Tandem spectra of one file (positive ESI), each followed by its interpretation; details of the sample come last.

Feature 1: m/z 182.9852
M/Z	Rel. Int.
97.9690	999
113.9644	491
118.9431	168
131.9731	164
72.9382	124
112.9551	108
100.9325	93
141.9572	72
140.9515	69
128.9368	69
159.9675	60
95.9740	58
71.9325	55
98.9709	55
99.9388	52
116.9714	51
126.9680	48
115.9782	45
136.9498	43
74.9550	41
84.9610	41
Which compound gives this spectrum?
Likely inorganic or metal-containing ion. RT 12.4 min.

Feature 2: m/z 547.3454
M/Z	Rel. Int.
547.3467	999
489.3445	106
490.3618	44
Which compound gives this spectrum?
Ion formula probably C26H52NaO10+. A better scan would help confirm this. RT 6.7 min.

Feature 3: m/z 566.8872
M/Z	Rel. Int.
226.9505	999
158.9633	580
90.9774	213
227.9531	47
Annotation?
Likely inorganic or metal-containing ion. RT 12.1 min.

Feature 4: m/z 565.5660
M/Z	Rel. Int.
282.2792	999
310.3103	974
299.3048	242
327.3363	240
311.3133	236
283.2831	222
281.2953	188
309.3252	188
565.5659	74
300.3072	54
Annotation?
Likely N-[2-(hexadecanoylamino)ethyl]octadecanamide, CCCCCCCCCCCCCCCCCC(=O)NCCNC(=O)CCCCCCCCCCCCCCC or a close isomer (C36H72N2O2, [M+H]+). Likely class: Fatty Acyls. RT 9.8 min.
Candidates for C36H72N2O2 [M+H]+, with the chance of each: N-[2-(hexadecanoylamino)ethyl]octadecanamide, CCCCCCCCCCCCCCCCCC(=O)NCCNC(=O)CCCCCCCCCCCCCCC (0.73); not listed (0.27)
Assigned peaks: 565.5659 C36H73N2O2+ precursor; 327.3363 C20H43N2O+; 310.3103 C20H40NO+; 309.3252 C20H41N2+; 299.3048 C18H39N2O+; 282.2792 C18H36NO+; 281.2953 C18H37N2+

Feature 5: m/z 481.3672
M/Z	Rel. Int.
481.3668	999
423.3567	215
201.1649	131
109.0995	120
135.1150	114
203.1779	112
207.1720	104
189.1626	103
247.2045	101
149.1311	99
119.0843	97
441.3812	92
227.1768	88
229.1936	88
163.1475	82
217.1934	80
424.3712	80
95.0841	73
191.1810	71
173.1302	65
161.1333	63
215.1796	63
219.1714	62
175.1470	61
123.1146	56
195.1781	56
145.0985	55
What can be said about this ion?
Ion formula probably C30H50NaO3+. A better scan would help confirm this. RT 7.3 min.
Assigned peaks: 481.3668 C30H50NaO3+ precursor; 424.3712 C30H48O+•; 247.2045 C17H27O+; 219.1714 C13H24NaO+; 215.1796 C16H23+; 207.1720 C12H24NaO+; 163.1475 C12H19+; 161.1333 C12H17+

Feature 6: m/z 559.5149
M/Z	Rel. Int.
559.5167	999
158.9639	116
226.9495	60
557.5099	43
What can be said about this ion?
Likely inorganic or metal-containing ion. A better scan would help confirm this. RT 11.9 min.

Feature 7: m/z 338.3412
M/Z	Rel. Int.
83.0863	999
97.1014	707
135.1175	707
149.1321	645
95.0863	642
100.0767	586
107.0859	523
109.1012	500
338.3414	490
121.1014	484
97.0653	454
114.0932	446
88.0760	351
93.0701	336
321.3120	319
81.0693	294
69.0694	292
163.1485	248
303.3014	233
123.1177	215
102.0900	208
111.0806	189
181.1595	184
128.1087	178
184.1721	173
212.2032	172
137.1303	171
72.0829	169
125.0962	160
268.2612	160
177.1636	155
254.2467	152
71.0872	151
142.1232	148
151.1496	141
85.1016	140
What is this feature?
Likely formula C22H43NO ([M+H]+, ion C22H44NO+). Likely class: Fatty Acyls. RT 9.8 min.
Assigned peaks: 338.3414 C22H44NO+ precursor; 254.2467 C16H32NO+ (loss of C6H12); 181.1595 C12H21O+ (loss of C10H23N); 177.1636 C13H21+ (loss of C9H23NO); 163.1485 C12H19+ (loss of C10H25NO); 149.1321 C11H17+ (loss of C11H27NO); 142.1232 C8H16NO+ (loss of C14H28); 135.1175 C10H15+; 125.0962 C8H13O+; 123.1177 C9H15+; 121.1014 C9H13+; 111.0806 C7H11O+; 109.1012 C8H13+; 107.0859 C8H11+; 97.1014 C7H13+; 97.0653 C6H9O+; 95.0863 C7H11+; 93.0701 C7H9+; 88.0760 C4H10NO+; 85.1016 C6H13+; 83.0863 C6H11+; 81.0693 C6H9+; 69.0694 C5H9+

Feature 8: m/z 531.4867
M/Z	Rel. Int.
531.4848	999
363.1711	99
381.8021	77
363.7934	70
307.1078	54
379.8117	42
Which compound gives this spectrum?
Composition C32H64N2NaO2+; not identified further. Another ion of the same compound would help confirm this. RT 10.7 min.

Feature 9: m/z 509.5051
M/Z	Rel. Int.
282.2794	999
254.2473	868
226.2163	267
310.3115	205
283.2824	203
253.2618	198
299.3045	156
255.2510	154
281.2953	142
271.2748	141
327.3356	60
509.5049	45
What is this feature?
[M+H]+ of C32H64N2O2; a weak lead is N-[2-(tetradecanoylamino)ethyl]hexadecanamide, CCCCCCCCCCCCCCCC(=O)NCCNC(=O)CCCCCCCCCCCCC or something close to it. Likely class: Fatty Acyls. RT 10.6 min.
Candidates for C32H64N2O2 [M+H]+, with the chance of each: N-[2-(tetradecanoylamino)ethyl]hexadecanamide, CCCCCCCCCCCCCCCC(=O)NCCNC(=O)CCCCCCCCCCCCC (0.50); not listed (0.50)
Assigned peaks: 509.5049 C32H65N2O2+ precursor; 327.3356 C20H43N2O+ (loss of C12H22O); 310.3115 C20H40NO+ (loss of C12H25NO); 299.3045 C18H39N2O+; 282.2794 C18H36NO+; 281.2953 C18H37N2+; 271.2748 C16H35N2O+; 254.2473 C16H32NO+; 226.2163 C14H28NO+

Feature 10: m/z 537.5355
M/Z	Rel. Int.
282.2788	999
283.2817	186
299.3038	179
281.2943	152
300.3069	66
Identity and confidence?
[M+H]+ of C34H68N2O2; a weak lead is N-[2-(hexadecanoylamino)ethyl]hexadecanamide, CCCCCCCCCCCCCCCC(=O)NCCNC(=O)CCCCCCCCCCCCCCC or something close to it. Likely class: Fatty Acyls. RT 11.4 min.
Candidates for C34H68N2O2 [M+H]+, with the chance of each: N-[2-(hexadecanoylamino)ethyl]hexadecanamide, CCCCCCCCCCCCCCCC(=O)NCCNC(=O)CCCCCCCCCCCCCCC (0.68); not listed (0.32)
Assigned peaks: 282.2788 C18H36NO+; 281.2943 C18H37N2+

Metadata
Sample origin: Mus musculus
MS platform: maXis
Preparation in this study: Extraction with 50% MeOH containing sulfamethazine, resuspended in 50% MeOH; C18 reversed-phase UHPLC, Bruker maXis Impact, positive mode LC-MS/MS.
Material: cecal content
Method: C18 UHPLC maXis positive
Latitude and longitude as deposited: 34.15 N, 118.14 W
Extract: 50% methanol
Time: post-injection day 10
Genotype: TH-Cre
Data set: Caltech - Metabolomics Mouse Gut Samples
Repository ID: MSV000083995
